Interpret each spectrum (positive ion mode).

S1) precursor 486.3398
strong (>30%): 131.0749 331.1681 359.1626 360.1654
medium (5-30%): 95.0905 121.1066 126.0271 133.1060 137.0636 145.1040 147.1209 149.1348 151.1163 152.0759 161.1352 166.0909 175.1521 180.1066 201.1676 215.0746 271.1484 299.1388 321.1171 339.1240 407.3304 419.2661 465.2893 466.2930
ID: No confident formula. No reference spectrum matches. It comes off at 4.7 min.

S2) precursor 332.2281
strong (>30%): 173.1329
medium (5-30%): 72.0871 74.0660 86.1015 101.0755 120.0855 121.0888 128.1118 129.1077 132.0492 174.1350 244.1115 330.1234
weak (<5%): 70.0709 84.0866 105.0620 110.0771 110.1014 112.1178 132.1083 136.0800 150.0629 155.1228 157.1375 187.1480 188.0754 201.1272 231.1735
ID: Tentative formulas, best first: C17H34NO3S+ (40% of fragment height). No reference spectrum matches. It comes off at 2.9 min.

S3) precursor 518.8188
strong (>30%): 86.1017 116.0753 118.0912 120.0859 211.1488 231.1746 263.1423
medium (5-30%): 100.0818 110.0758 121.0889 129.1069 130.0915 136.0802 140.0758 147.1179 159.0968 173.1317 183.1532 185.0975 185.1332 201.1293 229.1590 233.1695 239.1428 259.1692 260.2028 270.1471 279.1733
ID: No confident formula. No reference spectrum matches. It comes off at 3.8 min.

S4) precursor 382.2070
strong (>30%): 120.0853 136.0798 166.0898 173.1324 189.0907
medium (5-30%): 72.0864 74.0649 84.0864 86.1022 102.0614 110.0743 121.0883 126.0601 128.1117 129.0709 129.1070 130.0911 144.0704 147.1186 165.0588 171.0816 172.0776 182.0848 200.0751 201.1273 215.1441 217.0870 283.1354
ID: Tentative formulas, best first: C20H32NO4S+ (66% of fragment height). Top candidate: [M+H]+ of C20H31NO4S. Under C20H32NO4S+: fragment formulas: 283.1354 C15H23O3S+, 217.0870 C13H13O3+, 215.1441 C15H19O+, 201.1273 C14H17O+, 200.0751 C9H14NO2S+, 189.0907 C12H13O2+, 182.0848 C6H16NO3S+, 173.1324 C13H17+, 172.0776 C11H10NO+, 171.0816 C12H11O+, 166.0898 C6H16NO2S+, 165.0588 C6H13O3S+, 147.1186 C11H15+, 136.0798 C5H14NOS+, 129.0709 C10H9+, 120.0853 C5H14NS+. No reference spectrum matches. It comes off at 2.6 min.

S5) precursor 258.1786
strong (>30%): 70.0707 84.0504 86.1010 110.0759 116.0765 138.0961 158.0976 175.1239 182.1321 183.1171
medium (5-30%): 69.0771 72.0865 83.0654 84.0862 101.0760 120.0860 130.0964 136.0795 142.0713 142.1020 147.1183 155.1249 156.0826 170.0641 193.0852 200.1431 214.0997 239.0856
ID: No confident formula. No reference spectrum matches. It comes off at 2.5 min.

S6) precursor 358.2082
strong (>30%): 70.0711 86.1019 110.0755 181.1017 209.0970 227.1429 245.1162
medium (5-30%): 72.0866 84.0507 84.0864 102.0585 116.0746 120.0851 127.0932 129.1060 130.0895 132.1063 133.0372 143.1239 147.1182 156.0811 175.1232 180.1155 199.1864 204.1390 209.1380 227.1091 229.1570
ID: No confident formula. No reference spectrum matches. It comes off at 2.6 min.

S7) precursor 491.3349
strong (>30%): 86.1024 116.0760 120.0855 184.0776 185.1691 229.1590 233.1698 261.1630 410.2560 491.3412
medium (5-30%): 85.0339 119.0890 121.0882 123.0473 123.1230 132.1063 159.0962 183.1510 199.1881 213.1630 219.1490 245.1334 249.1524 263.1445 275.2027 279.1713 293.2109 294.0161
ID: No confident formula. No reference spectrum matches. It comes off at 4.3 min.

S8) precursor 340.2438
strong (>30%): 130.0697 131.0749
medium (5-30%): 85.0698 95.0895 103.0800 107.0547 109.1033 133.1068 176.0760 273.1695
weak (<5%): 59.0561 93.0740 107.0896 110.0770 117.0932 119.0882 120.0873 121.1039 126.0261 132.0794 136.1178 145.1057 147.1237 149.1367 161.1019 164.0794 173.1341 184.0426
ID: Tentative formulas, best first: C18H34N3OS+ (49% of fragment height). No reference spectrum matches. It comes off at 4.1 min.

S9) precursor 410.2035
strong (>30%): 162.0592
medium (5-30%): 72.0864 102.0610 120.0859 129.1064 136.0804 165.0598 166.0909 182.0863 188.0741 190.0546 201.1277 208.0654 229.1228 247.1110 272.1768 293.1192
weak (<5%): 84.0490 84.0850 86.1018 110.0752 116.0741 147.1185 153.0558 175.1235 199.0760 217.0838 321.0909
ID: Tentative formulas, best first: C21H32NO5S+ (75% of fragment height). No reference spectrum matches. It comes off at 2.7 min.

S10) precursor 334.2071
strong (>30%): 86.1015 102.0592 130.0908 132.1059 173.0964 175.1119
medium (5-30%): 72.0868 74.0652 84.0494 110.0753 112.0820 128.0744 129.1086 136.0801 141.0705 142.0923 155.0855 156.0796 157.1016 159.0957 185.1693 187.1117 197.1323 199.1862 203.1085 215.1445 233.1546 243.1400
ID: No confident formula. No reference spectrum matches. It comes off at 2.4 min.

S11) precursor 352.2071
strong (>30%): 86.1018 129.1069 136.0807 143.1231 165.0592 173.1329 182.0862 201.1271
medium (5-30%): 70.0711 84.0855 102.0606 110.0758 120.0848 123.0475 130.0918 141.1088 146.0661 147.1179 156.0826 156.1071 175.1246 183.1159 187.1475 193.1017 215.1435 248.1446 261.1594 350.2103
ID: No confident formula. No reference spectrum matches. It comes off at 2.9 min.

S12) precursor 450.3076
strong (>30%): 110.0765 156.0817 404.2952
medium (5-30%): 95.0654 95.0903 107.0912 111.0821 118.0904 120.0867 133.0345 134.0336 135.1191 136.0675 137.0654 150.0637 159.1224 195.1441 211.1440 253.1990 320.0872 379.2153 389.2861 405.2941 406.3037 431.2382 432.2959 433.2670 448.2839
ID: No confident formula. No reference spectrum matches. It comes off at 4.5 min.

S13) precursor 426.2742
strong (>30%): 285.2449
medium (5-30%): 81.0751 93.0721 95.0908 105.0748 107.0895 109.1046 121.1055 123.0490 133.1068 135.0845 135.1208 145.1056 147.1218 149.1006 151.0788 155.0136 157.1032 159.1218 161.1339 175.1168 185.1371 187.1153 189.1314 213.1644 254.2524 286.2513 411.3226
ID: No confident formula. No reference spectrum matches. It comes off at 6.0 min.

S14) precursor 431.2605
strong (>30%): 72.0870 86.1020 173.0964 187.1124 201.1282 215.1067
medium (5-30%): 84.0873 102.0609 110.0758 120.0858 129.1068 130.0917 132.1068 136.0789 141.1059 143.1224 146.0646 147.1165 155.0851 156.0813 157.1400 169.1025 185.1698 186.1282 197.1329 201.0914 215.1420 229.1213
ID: No confident formula. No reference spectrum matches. It comes off at 3.1 min.

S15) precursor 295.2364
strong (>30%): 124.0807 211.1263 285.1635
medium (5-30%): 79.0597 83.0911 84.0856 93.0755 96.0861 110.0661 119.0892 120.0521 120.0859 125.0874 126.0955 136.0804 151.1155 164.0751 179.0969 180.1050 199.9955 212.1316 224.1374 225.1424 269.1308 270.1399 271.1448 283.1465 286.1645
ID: No confident formula. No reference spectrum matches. It comes off at 4.4 min.

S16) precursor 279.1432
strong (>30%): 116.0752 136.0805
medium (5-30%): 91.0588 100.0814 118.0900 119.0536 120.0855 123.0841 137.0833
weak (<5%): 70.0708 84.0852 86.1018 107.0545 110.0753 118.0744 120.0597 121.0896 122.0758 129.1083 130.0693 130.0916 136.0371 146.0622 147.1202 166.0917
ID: Tentative composition C12H23O7+. The call may need more than this one scan. Much of the strong signal is not assigned to this ion. It comes off at 1.9 min.

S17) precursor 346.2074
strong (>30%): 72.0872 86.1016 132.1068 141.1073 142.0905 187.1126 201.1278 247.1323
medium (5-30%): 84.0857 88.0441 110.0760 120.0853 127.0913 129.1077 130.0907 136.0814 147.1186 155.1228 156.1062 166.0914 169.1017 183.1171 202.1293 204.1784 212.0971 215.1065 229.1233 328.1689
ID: No confident formula. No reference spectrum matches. It comes off at 3.1 min.

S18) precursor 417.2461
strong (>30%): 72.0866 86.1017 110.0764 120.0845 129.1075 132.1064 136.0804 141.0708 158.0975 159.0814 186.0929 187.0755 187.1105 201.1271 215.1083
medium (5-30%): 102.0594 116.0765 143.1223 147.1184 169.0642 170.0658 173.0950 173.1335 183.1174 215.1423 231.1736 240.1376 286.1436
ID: No confident formula. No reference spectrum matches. It comes off at 3.0 min.

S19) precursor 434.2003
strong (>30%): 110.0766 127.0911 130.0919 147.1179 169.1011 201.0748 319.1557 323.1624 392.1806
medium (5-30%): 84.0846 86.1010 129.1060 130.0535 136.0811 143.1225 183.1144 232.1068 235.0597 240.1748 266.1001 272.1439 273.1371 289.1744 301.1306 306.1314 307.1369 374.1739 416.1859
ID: No confident formula. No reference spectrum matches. It comes off at 0.6 min.

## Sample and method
Organism: Mus musculus
MS platform: impact
Health: healthy
Infection phase: post
Treatment: uninfected control
Time: day 28 post-infection
Latitude and longitude as deposited: 32.84 N, 117.26 W
Method: LC-MS C18 positive ESI, maXis Impact
Extract: 50% methanol
Material: feces
